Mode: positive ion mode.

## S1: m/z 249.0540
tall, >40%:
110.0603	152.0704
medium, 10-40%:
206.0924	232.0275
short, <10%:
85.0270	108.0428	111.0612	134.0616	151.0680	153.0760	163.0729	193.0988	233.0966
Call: Tentatively Paracetamol sulfate, CC(=O)Nc1ccc(OS(=O)(=O)O)cc1 or a related isomer (C8H9NO5S, [M+NH4]+). This ion alone may not settle the call. RT 0.4 min.
Annotated peaks: 232.0275: C8H10NO5S+ (loss of NH3); 152.0704: C8H10NO2+ (loss of H3NO3S); 110.0603: C6H8NO+ (loss of C2H5NO4S)

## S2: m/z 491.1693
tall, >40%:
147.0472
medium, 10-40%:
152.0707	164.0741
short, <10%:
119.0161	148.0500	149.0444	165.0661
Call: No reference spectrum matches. No confident formula. Fragments with one fitting formula: 152.0707 C8H10NO2+, 149.0444 C5H9O5+. RT 0.5 min.

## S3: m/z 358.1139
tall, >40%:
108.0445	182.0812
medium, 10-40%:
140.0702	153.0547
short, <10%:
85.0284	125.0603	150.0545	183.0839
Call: Tentatively COc1cc(NC(C)=O)ccc1OC1OC(C(=O)O)C(O)C(O)C1O or a related isomer (C15H19NO9, [M+H]+). Class: Organooxygen compounds. RT 0.7 min.
Possible structures for C15H19NO9 [M+H]+ (probability): COc1cc(NC(C)=O)ccc1OC1OC(C(=O)O)C(O)C(O)C1O 0.66; COc1ccc(NC(C)=O)cc1OC1OC(C(=O)O)C(O)C(O)C1O (in silico) 0.03; not listed 0.31
Annotated peaks: 182.0812: C9H12NO3+ (loss of C6H8O6); 153.0547: C8H9O3+; 150.0545: C8H8NO2+; 140.0702: C7H10NO2+; 125.0603: C7H9O2+; 108.0445: C6H6NO+; 85.0284: C4H5O2+

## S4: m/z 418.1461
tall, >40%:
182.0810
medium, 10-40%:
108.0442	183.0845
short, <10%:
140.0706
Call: Best ion formula, uncertain: C16H24N3O10+. RT 0.7 min.
Annotated peaks: 182.0810: C9H12NO3+; 140.0706: C7H10NO2+; 108.0442: C6H6NO+

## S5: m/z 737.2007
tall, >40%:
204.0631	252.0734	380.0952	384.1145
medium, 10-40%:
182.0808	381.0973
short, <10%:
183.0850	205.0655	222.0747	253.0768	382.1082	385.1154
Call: Tentatively COc1cc(NC(C)=O)ccc1OC1OC(C(=O)O)C(O)C(O)C1O or a related isomer (C15H19NO9, [2M+Na]+). Class: Organooxygen compounds. This ion alone may not settle the call. RT 0.7 min.
Annotated peaks: 380.0952: C15H19NNaO9+; 252.0734: C11H12N2O5+•; 204.0631: C9H11NNaO3+; 182.0808: C9H12NO3+

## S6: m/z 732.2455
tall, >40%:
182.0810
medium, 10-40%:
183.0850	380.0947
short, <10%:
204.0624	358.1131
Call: Tentatively COc1cc(NC(C)=O)ccc1OC1OC(C(=O)O)C(O)C(O)C1O or a related isomer (C15H19NO9, [2M+NH4]+). Class: Organooxygen compounds. This ion alone may not settle the call. RT 0.7 min.
Annotated peaks: 358.1131: C15H20NO9+; 182.0810: C9H12NO3+

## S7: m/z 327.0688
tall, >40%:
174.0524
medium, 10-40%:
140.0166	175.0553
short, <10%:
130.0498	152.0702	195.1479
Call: Likely formula C12H16O9 ([M+Na]+, ion C12H16NaO9+). A better scan would help confirm this. RT 0.8 min.

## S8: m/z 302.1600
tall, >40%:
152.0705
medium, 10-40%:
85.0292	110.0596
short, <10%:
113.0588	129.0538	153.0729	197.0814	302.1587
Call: Best ion formula, uncertain: C14H24NO6+. RT 0.8 min.
Annotated peaks: 302.1587: precursor; 197.0814: C10H13O4+ (loss of C4H11NO2); 152.0705: C8H10NO2+ (loss of C6H14O4); 129.0538: C6H9O3+ (loss of C8H15NO3); 113.0588: C6H9O2+ (loss of C8H15NO4); 110.0596: C6H8NO+ (loss of C8H16O5); 85.0292: C4H5O2+

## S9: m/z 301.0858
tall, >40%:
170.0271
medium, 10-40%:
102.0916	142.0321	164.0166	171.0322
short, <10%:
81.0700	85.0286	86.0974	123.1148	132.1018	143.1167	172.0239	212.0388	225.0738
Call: Best ion formula, uncertain: C12H17N2O5S+. RT 0.9 min.
Annotated peaks: 172.0239: C6H6NO5+ (loss of C6H11NS); 170.0271: C7H8NO2S+ (loss of C5H9NO3); 164.0166: C8H6NOS+ (loss of C4H11NO4); 142.0321: C6H8NOS+ (loss of C6H9NO4); 132.1018: C6H14NO2+ (loss of C6H3NO3S); 102.0916: C5H12NO+ (loss of C7H5NO4S); 85.0286: C4H5O2+; 81.0700: C6H9+

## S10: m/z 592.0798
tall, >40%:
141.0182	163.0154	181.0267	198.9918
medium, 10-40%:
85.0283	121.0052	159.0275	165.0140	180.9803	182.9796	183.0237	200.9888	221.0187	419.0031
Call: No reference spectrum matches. No confident formula. Fragments with one fitting formula: 141.0182 C6H5O4+, 85.0283 C4H5O2+. RT 1.3 min.

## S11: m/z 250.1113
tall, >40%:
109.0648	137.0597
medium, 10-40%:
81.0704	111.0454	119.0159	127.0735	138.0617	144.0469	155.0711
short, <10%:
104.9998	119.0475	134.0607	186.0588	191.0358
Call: Likely formula C10H16O4S ([M+NH4]+, ion C10H20NO4S+). RT 1.3 min.
Annotated peaks: 186.0588: C8H12NO2S+ (loss of C2H8O2); 137.0597: C8H9O2+ (loss of C2H11NO2S); 119.0159: C4H7O2S+ (loss of C6H13NO2); 109.0648: C7H9O+ (loss of C3H11NO3S); 104.9998: C3H5O2S+ (loss of C7H15NO2); 81.0704: C6H9+ (loss of C4H11NO4S)

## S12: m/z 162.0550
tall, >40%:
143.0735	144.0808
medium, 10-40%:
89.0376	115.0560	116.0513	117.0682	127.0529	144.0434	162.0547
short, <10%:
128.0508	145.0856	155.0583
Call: The ion is C9H8NO2+. A better scan would help confirm this. Much of the strong signal is not assigned to this ion. RT 1.4 min.

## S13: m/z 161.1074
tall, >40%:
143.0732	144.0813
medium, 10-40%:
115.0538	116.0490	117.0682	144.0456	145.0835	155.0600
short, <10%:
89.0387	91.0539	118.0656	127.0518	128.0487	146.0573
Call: Likely Tryptamine, NCCc1c[nH]c2ccccc12 (C10H12N2, [M+H]+). Class: Indoles and derivatives. RT 1.5 min.
Possible structures for C10H12N2 [M+H]+ (probability): Tryptamine, NCCc1c[nH]c2ccccc12 0.82; not listed 0.18
Annotated peaks: 144.0813: C10H10N+ (loss of NH3); 143.0732: C10H9N+•; 118.0656: C8H8N+ (loss of C2H5N); 116.0490: C8H6N+ (loss of C2H7N); 115.0538: C9H7+ (loss of CH6N2); 91.0539: C7H7+ (loss of C3H6N2); 89.0387: C7H5+ (loss of C3H8N2)

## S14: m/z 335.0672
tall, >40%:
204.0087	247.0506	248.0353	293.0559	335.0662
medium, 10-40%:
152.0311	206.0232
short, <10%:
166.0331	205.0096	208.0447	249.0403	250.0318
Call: Likely Acetaminophen mercapturate, CC(=O)Nc1ccc(O)c(SCC(NC(C)=O)C(=O)O)c1 (C13H16N2O5S, [M+Na]+). Class: Carboxylic acids and derivatives. RT 1.9 min.
Possible structures for C13H16N2O5S [M+Na]+ (probability): Acetaminophen mercapturate, CC(=O)Nc1ccc(O)c(SCC(NC(C)=O)C(=O)O)c1 0.71; not listed 0.29
Annotated peaks: 335.0662: precursor; 293.0559: C11H14N2NaO4S+ (loss of C2H2O); 248.0353: C10H11NNaO3S+ (loss of C3H5NO2); 247.0506: C10H12N2NaO2S+ (loss of C3H4O3); 204.0087: C8H7NNaO2S+ (loss of C5H9NO3); 152.0311: C5H7NNaO3+ (loss of C8H9NO2S)

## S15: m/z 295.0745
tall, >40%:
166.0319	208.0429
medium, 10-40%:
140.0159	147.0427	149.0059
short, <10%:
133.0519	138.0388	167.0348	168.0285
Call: Best ion formula, uncertain: C13H15N2O4S+. RT 1.9 min.
Possible structures for C13H16N2O5S [M+H-H2O]+ (probability): Acetaminophen mercapturate, CC(=O)Nc1ccc(O)c(SCC(NC(C)=O)C(=O)O)c1 0.16; not listed 0.84
Annotated peaks: 208.0429: C10H10NO2S+ (loss of C3H5NO2); 168.0285: C7H6NO4+ (loss of C6H9NS); 166.0319: C8H8NOS+ (loss of C5H7NO3); 149.0059: C8H5OS+ (loss of C5H10N2O3); 140.0159: C6H6NOS+ (loss of C7H9NO3)

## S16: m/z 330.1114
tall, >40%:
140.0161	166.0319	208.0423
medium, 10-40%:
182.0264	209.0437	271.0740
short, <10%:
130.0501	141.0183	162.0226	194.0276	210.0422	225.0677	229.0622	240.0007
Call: [M+NH4]+ of C13H16N2O5S; best candidate, uncertain: Acetaminophen mercapturate, CC(=O)Nc1ccc(O)c(SCC(NC(C)=O)C(=O)O)c1. Class: Carboxylic acids and derivatives. RT 1.9 min.
Possible structures for C13H16N2O5S [M+NH4]+ (probability): Acetaminophen mercapturate, CC(=O)Nc1ccc(O)c(SCC(NC(C)=O)C(=O)O)c1 0.69; CC(=O)Nc1ccc(O)cc1SCC(NC(C)=O)C(=O)O 0.05; not listed 0.26
Annotated peaks: 271.0740: C11H15N2O4S+ (loss of C2H5NO); 210.0422: C6H12NO5S+ (loss of C7H8N2); 208.0423: C10H10NO2S+ (loss of C3H10N2O3); 194.0276: C9H8NO2S+ (loss of C4H12N2O3); 182.0264: C8H8NO2S+ (loss of C5H12N2O3); 166.0319: C8H8NOS+ (loss of C5H12N2O4); 162.0226: C5H8NO3S+ (loss of C8H12N2O2); 140.0161: C6H6NOS+ (loss of C7H14N2O4); 130.0501: C5H8NO3+

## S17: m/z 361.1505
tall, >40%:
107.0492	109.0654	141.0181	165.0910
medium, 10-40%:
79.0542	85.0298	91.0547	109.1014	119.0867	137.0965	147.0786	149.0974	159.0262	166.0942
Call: Likely formula C16H24O9 ([M+H]+, ion C16H25O9+). A better scan would help confirm this. RT 2.3 min.
Annotated peaks: 165.0910: C10H13O2+ (loss of C6H12O7); 141.0181: C6H5O4+; 137.0965: C9H13O+; 109.1014: C8H13+; 109.0654: C7H9O+; 107.0492: C7H7O+; 91.0547: C7H7+; 79.0542: C6H7+

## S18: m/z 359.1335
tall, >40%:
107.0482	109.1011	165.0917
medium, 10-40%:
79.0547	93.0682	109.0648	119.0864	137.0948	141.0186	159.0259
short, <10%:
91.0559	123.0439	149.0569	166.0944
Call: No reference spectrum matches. No confident formula. Fragments with one fitting formula: 123.0439 C7H7O2+, 109.1011 C8H13+, 109.0648 C7H9O+. RT 2.3 min.

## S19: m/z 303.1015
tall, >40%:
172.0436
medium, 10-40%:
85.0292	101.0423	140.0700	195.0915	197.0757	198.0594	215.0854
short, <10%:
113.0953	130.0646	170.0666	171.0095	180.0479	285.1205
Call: Likely formula C12H18N2O5S ([M+H]+, ion C12H19N2O5S+). RT 2.5 min.

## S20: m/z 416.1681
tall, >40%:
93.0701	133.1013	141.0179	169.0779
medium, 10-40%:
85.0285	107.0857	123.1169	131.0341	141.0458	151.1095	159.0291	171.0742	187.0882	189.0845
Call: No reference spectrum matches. No confident formula. Fragments with one fitting formula: 141.0179 C6H5O4+, 133.1013 C10H13+, 131.0341 C5H7O4+, 123.1169 C9H15+, 107.0857 C8H11+, 93.0701 C7H9+, 85.0285 C4H5O2+. RT 2.8 min.

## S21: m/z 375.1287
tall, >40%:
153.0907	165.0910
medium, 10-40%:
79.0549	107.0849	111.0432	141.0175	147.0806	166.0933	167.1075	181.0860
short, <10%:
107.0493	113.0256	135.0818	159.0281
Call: Best ion formula, uncertain: C16H23O10+. RT 3.0 min.
Annotated peaks: 181.0860: C10H13O3+ (loss of C6H10O7); 165.0910: C10H13O2+; 159.0281: C6H7O5+; 153.0907: C9H13O2+; 147.0806: C10H11O+; 141.0175: C6H5O4+; 111.0432: C6H7O2+; 107.0849: C8H11+; 107.0493: C7H7O+; 79.0549: C6H7+

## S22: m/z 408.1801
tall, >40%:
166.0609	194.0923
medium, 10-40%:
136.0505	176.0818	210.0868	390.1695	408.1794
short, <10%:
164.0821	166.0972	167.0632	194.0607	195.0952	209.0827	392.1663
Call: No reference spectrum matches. Candidate ion formulas, none certain: C16H30N3O7S+, score 0.68. Top candidate: [M+H]+ of C16H29N3O7S. Under C16H30N3O7S+: peaks explained: 390.1695 C16H28N3O6S+, 210.0868 C9H12N3O3+, 194.0923 C9H12N3O2+, 176.0818 C9H10N3O+, 166.0972 C8H12N3O+, 166.0609 C7H8N3O2+, 164.0821 C8H10N3O+, 136.0505 C6H6N3O+. Neutral losses: H2O to 390.1695. RT 3.3 min.

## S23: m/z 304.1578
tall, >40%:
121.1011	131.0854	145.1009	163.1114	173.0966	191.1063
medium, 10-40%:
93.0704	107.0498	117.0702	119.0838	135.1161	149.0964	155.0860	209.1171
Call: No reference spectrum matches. Candidate ion formulas, none certain: C14H26NO4S+, score 0.47. Fragments with one fitting formula: 145.1009 C11H13+, 135.1161 C10H15+, 131.0854 C10H11+, 121.1011 C9H13+, 117.0702 C9H9+. RT 3.5 min.

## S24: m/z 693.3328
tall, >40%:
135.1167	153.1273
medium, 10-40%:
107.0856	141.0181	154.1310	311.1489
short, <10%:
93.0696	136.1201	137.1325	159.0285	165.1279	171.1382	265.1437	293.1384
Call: Best ion formula, uncertain: C32H53O16+. RT 3.6 min.
Annotated peaks: 311.1489: C16H23O6+; 293.1384: C16H21O5+; 265.1437: C15H21O4+; 171.1382: C10H19O2+; 165.1279: C11H17O+; 159.0285: C6H7O5+; 153.1273: C10H17O+; 141.0181: C6H5O4+; 137.1325: C10H17+; 135.1167: C10H15+; 107.0856: C8H11+; 93.0696: C7H9+

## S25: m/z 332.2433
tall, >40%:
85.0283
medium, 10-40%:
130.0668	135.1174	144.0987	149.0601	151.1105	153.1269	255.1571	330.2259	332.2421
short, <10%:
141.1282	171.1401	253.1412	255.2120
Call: The ion is C17H34NO5+. A better scan would help confirm this. RT 3.7 min.
Annotated peaks: 332.2421: precursor; 153.1269: C10H17O+ (loss of C7H17NO4); 149.0601: C9H9O2+ (loss of C8H25NO3); 135.1174: C10H15+ (loss of C7H19NO5); 85.0283: C4H5O2+

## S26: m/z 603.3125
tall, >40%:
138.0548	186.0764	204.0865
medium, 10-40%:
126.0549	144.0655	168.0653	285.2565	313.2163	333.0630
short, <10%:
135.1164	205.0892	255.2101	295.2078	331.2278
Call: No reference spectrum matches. No confident formula. Fragments with one fitting formula: 168.0653 C8H10NO3+, 144.0655 C6H10NO3+, 138.0548 C7H8NO2+, 126.0549 C6H8NO2+. RT 3.9 min.

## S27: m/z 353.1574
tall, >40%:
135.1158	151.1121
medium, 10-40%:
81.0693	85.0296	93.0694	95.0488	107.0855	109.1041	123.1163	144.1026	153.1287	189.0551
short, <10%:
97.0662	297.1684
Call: Best ion formula, uncertain: C16H26NaO7+. RT 4.4 min.
Possible structures for C16H26O7 [M+Na]+ (probability): Picrocrocin, CC1=C(C=O)C(C)(C)CC(OC2OC(CO)C(O)C(O)C2O)C1 0.10; not listed 0.90
Annotated peaks: 189.0551: C11H9O3+ (loss of C5H17NaO4); 151.1121: C10H15O+; 135.1158: C10H15+; 123.1163: C9H15+; 107.0855: C8H11+; 95.0488: C6H7O+; 93.0694: C7H9+; 81.0693: C6H9+

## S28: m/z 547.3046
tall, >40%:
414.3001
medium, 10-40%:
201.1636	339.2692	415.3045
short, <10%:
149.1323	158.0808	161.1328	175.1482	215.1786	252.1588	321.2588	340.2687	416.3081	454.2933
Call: The ion is C26H47N2O8S+. RT 4.7 min.

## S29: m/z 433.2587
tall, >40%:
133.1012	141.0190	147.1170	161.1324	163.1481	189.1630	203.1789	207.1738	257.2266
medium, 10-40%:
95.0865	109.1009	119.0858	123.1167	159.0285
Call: Best ion formula, uncertain: C25H37O6+. RT 4.8 min.
Possible structures (probability): CC12C=CCC1C1CCC3CC(OC4OC(C(=O)O)C(O)C(O)C4O)CCC3(C)C1CC2 as [M+H-H2O]+ 0.09; Androstanediol glucuronide, CC12CCC3C(CCC4CC(OC5OC(C(=O)O)C(O)C(O)C5O)CCC43C)C1CCC2O as [M+H-2H2O]+ 0.09; 3alpha-hydroxy-5alpha-androstane 17-O-(beta-glucuronate), CC12CCC(O)CC1CCC1C2CCC2(C)C(OC3OC(C(=O)O)C(O)C(O)C3O)CCC12 as [M+H-2H2O]+ 0.05; not listed 0.77
Annotated peaks: 257.2266: C19H29+ (loss of C6H8O6); 207.1738: C14H23O+; 203.1789: C15H23+; 189.1630: C14H21+; 163.1481: C12H19+; 161.1324: C12H17+; 159.0285: C6H7O5+; 147.1170: C11H15+; 141.0190: C6H5O4+; 133.1012: C10H13+; 123.1167: C9H15+; 119.0858: C9H11+; 109.1009: C8H13+

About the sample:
Organism or sample type: Homo sapiens
Mass spectrometer: maXis
Study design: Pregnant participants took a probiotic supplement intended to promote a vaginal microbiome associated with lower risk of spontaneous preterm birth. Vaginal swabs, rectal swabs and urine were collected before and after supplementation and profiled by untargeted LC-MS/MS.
Run details: material: urine; clinical group: pregnant; treatment: before probiotic supplement; method: C18 RP-UHPLC, positive, Bruker maXis Impact
Dataset: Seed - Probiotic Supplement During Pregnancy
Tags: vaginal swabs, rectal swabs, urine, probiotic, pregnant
